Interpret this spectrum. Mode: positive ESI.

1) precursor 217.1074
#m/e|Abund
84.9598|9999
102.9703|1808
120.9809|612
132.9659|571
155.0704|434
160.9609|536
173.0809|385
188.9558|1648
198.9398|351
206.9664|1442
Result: Ion formula C10H17O5+; adduct and structure open. This scan alone may not settle the call. Much of the strong signal is not assigned to this ion. RT 32 s.

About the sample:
Source given for the study: environmental samples
Acquired on: Q Exactive
Setting: coral reef
Material: reef water dissolved organic matter
Project: Moorea2021 Diel PearlJam Recharge
